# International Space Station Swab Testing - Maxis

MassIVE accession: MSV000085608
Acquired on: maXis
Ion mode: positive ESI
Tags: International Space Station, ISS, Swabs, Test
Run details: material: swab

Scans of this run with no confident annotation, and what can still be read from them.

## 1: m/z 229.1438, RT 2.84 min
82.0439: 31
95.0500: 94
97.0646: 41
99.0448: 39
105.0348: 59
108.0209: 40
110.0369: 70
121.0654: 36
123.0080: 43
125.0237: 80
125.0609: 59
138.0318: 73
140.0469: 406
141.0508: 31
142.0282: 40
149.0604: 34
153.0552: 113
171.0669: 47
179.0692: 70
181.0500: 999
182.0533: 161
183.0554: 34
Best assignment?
Ion formula probably C12H21O4+. A better scan would help confirm this. Some main peaks are unassigned, so the spectrum may be mixed.

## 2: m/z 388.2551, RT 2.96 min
87.0447: 57 C4H7O2+
89.0606: 999 C4H9O2+ (*CCOCCO)
90.0639: 97
95.0863: 39
123.0796: 33
124.0858: 40
125.0943: 31
131.0736: 44
133.0861: 861 C6H13O3+ (*CCOCCOCCO)
134.0902: 60
149.0943: 65
175.1076: 30
177.1122: 257 C8H17O4+ (*CCOCCOCCOCCO)
178.1182: 33
195.1227: 38
199.0658: 33
233.0749: 59
259.0515: 34
283.1760: 32
371.2292: 98 C16H35O9+ (NH3 lost)
What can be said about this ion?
Likely Octaethylene glycol, OCCOCCOCCOCCOCCOCCOCCOCCO (C16H34O9, [M+NH4]+). Class: Organooxygen compounds.
Chance of each structure for C16H34O9 [M+NH4]+: Octaethylene glycol, OCCOCCOCCOCCOCCOCCOCCOCCO, p=85% | not listed, p=15%

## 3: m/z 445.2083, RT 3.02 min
111.0444: 112 C6H7O2+
123.0797: 76 C8H11O+
145.1026: 65 C11H13+
147.0803: 107 C10H11O+
159.0813: 142 C11H11O+
159.1174: 116 C12H15+
161.0978: 63 C11H13O+
173.1328: 81 C13H17+
175.0761: 179 C11H11O2+
187.1125: 173 C13H15O+
189.0925: 77 C12H13O2+
193.0865: 340 C11H13O3+
194.0893: 71
199.1115: 81 C14H15O+
201.1273: 81 C14H17O+
211.1105: 100 C15H15O+
217.1225: 111 C14H17O2+
229.1222: 88 C15H17O2+
233.0781: 64
247.1334: 241 C15H19O3+ (C6H14O7 lost)
265.1442: 999 C15H21O4+ (C6H12O6 lost)
266.1468: 204
Identity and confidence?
Tentatively dihydrophaseic acid 4-O-glucoside, CC(C=CC1(O)C2(C)COC1(C)CC(OC1OC(CO)C(O)C(O)C1O)C2)=CC(=O)O or a related isomer (C21H32O10, [M+H]+). Class: Prenol lipids.
Chance of each structure for C21H32O10 [M+H]+: dihydrophaseic acid 4-O-glucoside, CC(C=CC1(O)C2(C)COC1(C)CC(OC1OC(CO)C(O)C(O)C1O)C2)=CC(=O)O, p=68% | CC1C2(OC3OC(CO)C(O)C(O)C3O)CC34CC(=O)OC3(CC(O)C4C)C1(C)CO2, p=9% | not listed, p=23%

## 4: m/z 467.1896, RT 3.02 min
123.0436: 29
151.0387: 40
210.1104: 26
217.1211: 23
225.1118: 73
237.1103: 44 C11H18NaO4+
239.1231: 62
251.0887: 27
251.1271: 97
252.1299: 36
255.1186: 27
261.1150: 23 C15H17O4+
262.0942: 27
265.1339: 27
267.1218: 28
267.1573: 57
281.1369: 145
282.1421: 26
283.1530: 175
334.1862: 23
449.1842: 67 C21H30NaO9+ (H2O lost)
467.1902: 999 C21H32NaO10+ (precursor)
Which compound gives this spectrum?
Tentatively dihydrophaseic acid 4-O-glucoside, CC(C=CC1(O)C2(C)COC1(C)CC(OC1OC(CO)C(O)C(O)C1O)C2)=CC(=O)O or a related isomer (C21H32O10, [M+Na]+). Another ion of the same compound would help confirm this.

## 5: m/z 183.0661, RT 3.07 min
65.0415: 118
77.0408: 257 C6H5+ (C3H6O4 lost)
81.0726: 61
91.0557: 66 C7H7+ (C2H4O4 lost)
93.0337: 86 C6H5O+ (C3H6O3 lost)
93.0692: 89 C7H9+ (C2H2O4 lost)
95.0500: 999 C6H7O+ (C3H4O3 lost)
95.0853: 86 C7H11+ (C2O4 lost)
96.0512: 58
97.0298: 105 C5H5O2+ (C4H6O2 lost)
116.9693: 67
118.9428: 54
121.0415: 57
121.0699: 60
121.1045: 58
123.0106: 72
123.0443: 334 C7H7O2+ (C2H4O2 lost)
123.0795: 69
125.0249: 735 C6H5O3+ (C3H6O lost)
139.0411: 55 C7H7O3+ (C2H4O lost)
140.0476: 922
141.0533: 76
What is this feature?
Tentatively Syringaldehyde, COc1cc(C=O)cc(OC)c1O or a related isomer (C9H10O4, [M+H]+). Class: Phenols.
Chance of each structure for C9H10O4 [M+H]+: Syringaldehyde, COc1cc(C=O)cc(OC)c1O, p=36% | not listed, p=64%

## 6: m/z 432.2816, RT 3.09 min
87.0464: 56 C4H7O2+
89.0610: 999 C4H9O2+ (*CCOCCO)
90.0634: 72
104.1082: 69
123.0466: 79 C7H7O2+
131.0685: 58
133.0867: 992 C6H13O3+ (*CCOCCOCCO)
134.0895: 101
151.0395: 50 C8H7O3+
163.0408: 42 C9H7O3+
177.1134: 421 C8H17O4+ (*CCOCCOCCOCCO)
184.0730: 154
185.0762: 55
213.0452: 90
231.0537: 153
233.0784: 87
249.0660: 161
249.1122: 43
261.1117: 101
273.1022: 42
415.2545: 130 C18H39O10+ (NH3 lost)
430.2098: 55
Which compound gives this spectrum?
Likely Nonaethylene glycol, OCCOCCOCCOCCOCCOCCOCCOCCOCCO (C18H38O10, [M+NH4]+). Class: Organooxygen compounds.
Chance of each structure for C18H38O10 [M+NH4]+: Nonaethylene glycol, OCCOCCOCCOCCOCCOCCOCCOCCOCCO, p=85% | not listed, p=15%

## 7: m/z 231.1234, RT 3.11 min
69.0724: 169
81.0709: 165 C6H9+ (C5H10O5 lost)
83.0870: 579 C6H11+ (C5H8O5 lost)
91.0557: 146 C7H7+ (C4H12O5 lost)
93.0711: 155 C7H9+ (C4H10O5 lost)
95.0864: 770 C7H11+ (C4H8O5 lost)
105.0694: 206 C8H9+ (C3H10O5 lost)
111.0811: 144 C7H11O+ (C4H8O4 lost)
121.0657: 172 C8H9O+ (C3H10O4 lost)
123.0809: 999 C8H11O+ (C3H8O4 lost)
131.0028: 160
139.0760: 140 C8H11O2+ (C3H8O3 lost)
151.0755: 235 C9H11O2+ (C2H8O3 lost)
153.0227: 118
157.0187: 189
157.0861: 170 C8H13O3+ (C3H6O2 lost)
175.0282: 189
193.0401: 165
195.0342: 495
213.0444: 694
213.1131: 164 C11H17O4+ (H2O lost)
217.0349: 121
Which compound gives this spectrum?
Ion formula probably C11H19O5+. Another ion of the same compound would help confirm this.

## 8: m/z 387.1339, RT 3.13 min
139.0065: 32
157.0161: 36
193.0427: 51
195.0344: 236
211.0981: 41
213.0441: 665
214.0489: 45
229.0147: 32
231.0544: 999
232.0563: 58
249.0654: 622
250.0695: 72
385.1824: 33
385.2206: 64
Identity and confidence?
Reads as metal adduct ion.

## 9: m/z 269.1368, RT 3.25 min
105.0689: 112 C8H9+ (C6H12O5 lost)
107.0867: 119 C8H11+ (C6H10O5 lost)
109.0667: 103 C7H9O+ (C7H12O4 lost)
119.0880: 127
129.0709: 131 C10H9+ (C4H12O5 lost)
131.0854: 222 C10H11+ (C4H10O5 lost)
133.0647: 124 C9H9O+ (C5H12O4 lost)
133.1013: 127 C10H13+ (C4H8O5 lost)
149.0969: 169 C10H13O+ (C4H8O4 lost)
157.0658: 149 C11H9O+ (C3H12O4 lost)
159.0810: 409 C11H11O+ (C3H10O4 lost)
161.0604: 110
161.0980: 144 C11H13O+ (C3H8O4 lost)
173.0597: 106 C11H9O2+ (C3H12O3 lost)
173.0958: 114 C12H13O+ (C2H8O4 lost)
187.0786: 106
189.0891: 121
204.0783: 188
209.1163: 210 C12H17O3+ (C2H4O2 lost)
249.1111: 156
267.1563: 999
269.1384: 293 C14H21O5+ (precursor)
Identity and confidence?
Ion formula probably C14H21O5+. A better scan would help confirm this.

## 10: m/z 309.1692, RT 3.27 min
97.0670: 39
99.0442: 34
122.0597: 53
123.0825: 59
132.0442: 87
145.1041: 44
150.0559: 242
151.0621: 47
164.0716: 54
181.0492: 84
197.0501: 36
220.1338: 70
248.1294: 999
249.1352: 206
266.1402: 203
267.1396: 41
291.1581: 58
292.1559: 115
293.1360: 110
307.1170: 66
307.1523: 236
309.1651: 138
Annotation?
Reads as calcium adduct ion (CaC11H29N2O5+).

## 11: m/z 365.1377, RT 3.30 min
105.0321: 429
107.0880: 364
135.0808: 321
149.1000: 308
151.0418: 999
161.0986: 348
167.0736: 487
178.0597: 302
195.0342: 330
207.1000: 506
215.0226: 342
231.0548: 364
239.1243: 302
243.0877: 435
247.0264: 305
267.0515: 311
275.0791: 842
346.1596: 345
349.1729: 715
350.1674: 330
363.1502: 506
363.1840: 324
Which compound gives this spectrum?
Composition C20H22NaO5+; not identified further. Another ion of the same compound would help confirm this. Some main peaks are unassigned, so the spectrum may be mixed.

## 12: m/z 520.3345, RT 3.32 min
89.0613: 773 C4H9O2+ (*CCOCCO)
133.0869: 999 C6H13O3+ (*CCOCCOCCO)
134.0907: 93
177.1131: 458 C8H17O4+ (*CCOCCOCCOCCO)
251.1276: 141 C14H19O4+
257.0720: 95
265.1062: 182 C14H17O5+
265.1405: 221
267.1561: 365
279.1194: 162
281.1377: 286 C15H21O5+
283.1494: 133
291.1229: 337
293.1371: 188
295.1510: 179
305.1040: 117
305.1280: 122
307.1546: 170
309.1344: 93
323.1464: 249
337.1120: 114
503.3088: 169 C22H47O12+ (NH3 lost)
Best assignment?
Likely undecaethylene glycol, OCCOCCOCCOCCOCCOCCOCCOCCOCCOCCOCCO (C22H46O12, [M+NH4]+). Class: Organooxygen compounds.
Chance of each structure for C22H46O12 [M+NH4]+: undecaethylene glycol, OCCOCCOCCOCCOCCOCCOCCOCCOCCOCCOCCO, p=82% | CCOC(O)COCCOCCOCCOCCOCCOCCOCCOCCOCCO, p=11% | not listed, p=7%

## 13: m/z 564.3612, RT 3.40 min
87.0462: 53 C4H7O2+
89.0607: 613 C4H9O2+ (*CCOCCO)
133.0871: 999 C6H13O3+ (*CCOCCOCCO)
175.0952: 47
177.1132: 323 C8H17O4+ (*CCOCCOCCOCCO)
181.0495: 67 C9H9O4+
185.1148: 44
221.1375: 79 C10H21O5+ (*CCOCCOCCOCCOCCO)
267.1604: 122 C15H23O4+
301.0970: 72
305.1369: 73
307.1515: 282
309.1690: 46
319.1083: 135
321.1312: 100
323.1477: 274
327.2041: 44 C14H31O8+ (*OCCOCCOCCOCCOCCOCCOCCO)
337.1087: 129
353.1946: 51
365.1550: 56
547.3309: 145 C24H51O13+ (NH3 lost)
548.3416: 50
Identity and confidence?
Likely dodecaethylene glycol, OCCOCCOCCOCCOCCOCCOCCOCCOCCOCCOCCOCCO (C24H50O13, [M+NH4]+).
Chance of each structure for C24H50O13 [M+NH4]+: dodecaethylene glycol, OCCOCCOCCOCCOCCOCCOCCOCCOCCOCCOCCOCCO, p=79% | not listed, p=21%

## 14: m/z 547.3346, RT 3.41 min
89.0610: 539 C4H9O2+ (*CCOCCO)
131.0701: 129 C6H11O3+
133.0861: 793 C6H13O3+ (*CCOCCOCCO)
177.1133: 302 C8H17O4+ (*CCOCCOCCOCCO)
181.0500: 136 C9H9O4+
233.0793: 141 C13H13O4+
245.0728: 93
265.1427: 177 C15H21O4+
267.1582: 161 C15H23O4+
283.1506: 141 C22H19+
285.1317: 999
286.1355: 100
293.1345: 92
301.0971: 121
307.1135: 149
307.1533: 460
319.1089: 246
321.1314: 109
323.1466: 145
337.1054: 517
338.1067: 112
351.1868: 94
Identity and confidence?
Likely dodecaethylene glycol, OCCOCCOCCOCCOCCOCCOCCOCCOCCOCCOCCOCCO (C24H50O13, [M+H]+). Class: Organooxygen compounds.
Chance of each structure for C24H50O13 [M+H]+: dodecaethylene glycol, OCCOCCOCCOCCOCCOCCOCCOCCOCCOCCOCCOCCO, p=75% | not listed, p=25%

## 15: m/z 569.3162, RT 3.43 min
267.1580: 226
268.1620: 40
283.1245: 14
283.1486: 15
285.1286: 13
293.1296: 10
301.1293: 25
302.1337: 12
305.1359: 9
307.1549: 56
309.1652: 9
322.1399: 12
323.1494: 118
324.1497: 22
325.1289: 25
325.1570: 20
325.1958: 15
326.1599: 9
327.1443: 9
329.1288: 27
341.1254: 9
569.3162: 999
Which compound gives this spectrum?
[M+Na]+ of C24H50O13; best candidate, uncertain: dodecaethylene glycol, OCCOCCOCCOCCOCCOCCOCCOCCOCCOCCOCCOCCO. Another ion of the same compound would help confirm this.

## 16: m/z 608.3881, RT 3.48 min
87.0455: 77 C4H7O2+
89.0611: 536 C4H9O2+
131.0717: 53 C6H11O3+
133.0870: 999 C6H13O3+
134.0887: 82
177.1129: 409 C8H17O4+
178.1158: 46
221.1397: 93 C10H21O5+
267.1579: 672 C15H23O4+
268.1602: 110
301.1310: 37
307.1543: 40
309.1829: 44 C21H25O2+
325.1999: 44
363.1410: 62
365.1541: 111
365.1917: 69
367.1750: 96
367.2073: 77
591.3605: 180 C26H55O14+ (NH3 lost)
592.3613: 56
608.3857: 46 C26H58NO14+ (precursor)
What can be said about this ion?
[M+NH4]+ of C26H54O14; best candidate, uncertain: HO-PEG13-OH, OCCOCCOCCOCCOCCOCCOCCOCCOCCOCCOCCOCCOCCO. Class: Organooxygen compounds.
Chance of each structure for C26H54O14 [M+NH4]+: HO-PEG13-OH, OCCOCCOCCOCCOCCOCCOCCOCCOCCOCCOCCOCCOCCO, p=61% | not listed, p=39%

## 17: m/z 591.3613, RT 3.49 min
87.0466: 93
89.0613: 578 C4H9O2+ (*CCOCCO)
133.0870: 999 C6H13O3+ (*CCOCCOCCO)
134.0915: 88
177.1127: 240 C8H17O4+ (*CCOCCOCCOCCO)
267.1571: 905
268.1624: 87
283.1216: 95 C14H19O6+
285.1057: 65
301.1306: 152 C14H21O7+
303.1190: 69
307.1495: 71
309.1649: 123 C24H21+
317.0660: 62
323.1502: 80 C17H23O6+
343.1460: 80
345.1318: 62
346.1182: 73
347.1464: 148
349.1646: 274
350.1644: 64
351.1785: 319
Identity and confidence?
Likely HO-PEG13-OH, OCCOCCOCCOCCOCCOCCOCCOCCOCCOCCOCCOCCOCCO (C26H54O14, [M+H]+). Class: Organooxygen compounds.
Chance of each structure for C26H54O14 [M+H]+: HO-PEG13-OH, OCCOCCOCCOCCOCCOCCOCCOCCOCCOCCOCCOCCOCCO, p=73% | not listed, p=27%

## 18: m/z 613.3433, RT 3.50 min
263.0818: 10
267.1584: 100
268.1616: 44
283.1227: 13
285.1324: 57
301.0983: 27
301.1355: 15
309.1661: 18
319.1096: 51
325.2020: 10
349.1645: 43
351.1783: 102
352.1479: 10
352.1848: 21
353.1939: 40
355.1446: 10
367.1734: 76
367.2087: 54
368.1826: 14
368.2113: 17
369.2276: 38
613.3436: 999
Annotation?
Composition C26H54NaO14+; not identified further. Another ion of the same compound would help confirm this.

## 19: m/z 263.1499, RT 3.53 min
79.0563: 153 C6H7+ (C6H16O6 lost)
81.0721: 144 C6H9+ (C6H14O6 lost)
83.0507: 61 C5H7O+ (C7H16O5 lost)
83.0869: 301 C6H11+ (C6H12O6 lost)
91.0549: 65 C7H7+ (C5H16O6 lost)
97.1023: 896 C7H13+ (C5H10O6 lost)
98.1068: 101
101.0976: 61 C6H13O+ (C6H10O5 lost)
107.0865: 411 C8H11+ (C4H12O6 lost)
108.0890: 63
111.0810: 60 C7H11O+ (C5H12O5 lost)
117.0702: 88 C9H9+ (C3H14O6 lost)
123.0820: 54 C8H11O+ (C4H12O5 lost)
125.0971: 999 C8H13O+ (C4H10O5 lost)
126.0997: 102
135.0816: 173 C9H11O+ (C3H12O5 lost)
151.1135: 53 C10H15O+ (C2H8O5 lost)
153.0903: 70 C9H13O2+ (C3H10O4 lost)
171.1022: 348 C9H15O3+ (C3H8O3 lost)
189.1133: 262 C9H17O4+ (C3H6O2 lost)
227.1296: 310 C12H19O4+ (2 H2O lost)
245.1389: 70 C12H21O5+ (H2O lost)
Identity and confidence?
Likely the lipid MG 9:1;O2 (C12H22O6, [M+H]+).

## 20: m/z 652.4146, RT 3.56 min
87.0447: 125 C4H7O2+
89.0612: 584 C4H9O2+
131.0714: 92 C6H11O3+
133.0870: 999 C6H13O3+
134.0910: 116
175.0992: 78 C8H15O4+
177.1128: 450 C8H17O4+
221.1389: 102 C10H21O5+
267.1615: 81 C15H23O4+
285.1296: 91 C21H17O+
307.1543: 262 C17H23O5+
308.1555: 79
323.1448: 91
337.1084: 307
351.1768: 265
353.1944: 146
365.1932: 85
367.1772: 114
367.2105: 210
369.2231: 81
393.1900: 128
635.3923: 167 C28H59O15+ (NH3 lost)
Best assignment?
[M+NH4]+ of C28H58O15; best candidate, uncertain: HO-PEG14-OH, OCCOCCOCCOCCOCCOCCOCCOCCOCCOCCOCCOCCOCCOCCO. A better scan would help confirm this.
Chance of each structure for C28H58O15 [M+NH4]+: HO-PEG14-OH, OCCOCCOCCOCCOCCOCCOCCOCCOCCOCCOCCOCCOCCOCCO, p=59% | not listed, p=41%

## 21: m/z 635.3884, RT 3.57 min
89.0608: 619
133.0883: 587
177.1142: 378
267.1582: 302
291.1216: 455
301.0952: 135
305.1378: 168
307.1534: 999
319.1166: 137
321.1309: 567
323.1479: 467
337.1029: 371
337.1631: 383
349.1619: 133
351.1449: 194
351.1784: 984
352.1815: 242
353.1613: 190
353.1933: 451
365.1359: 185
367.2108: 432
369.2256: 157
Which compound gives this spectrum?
Likely HO-PEG14-OH, OCCOCCOCCOCCOCCOCCOCCOCCOCCOCCOCCOCCOCCOCCO (C28H58O15, [M+H]+).

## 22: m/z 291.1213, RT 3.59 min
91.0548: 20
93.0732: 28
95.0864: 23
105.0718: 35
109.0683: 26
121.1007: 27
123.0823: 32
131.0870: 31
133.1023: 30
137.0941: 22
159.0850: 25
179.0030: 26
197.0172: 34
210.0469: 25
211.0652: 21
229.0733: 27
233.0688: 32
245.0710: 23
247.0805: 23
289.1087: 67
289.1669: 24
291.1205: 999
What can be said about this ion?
Ion formula probably C14H20NaO5+. Another ion of the same compound would help confirm this.
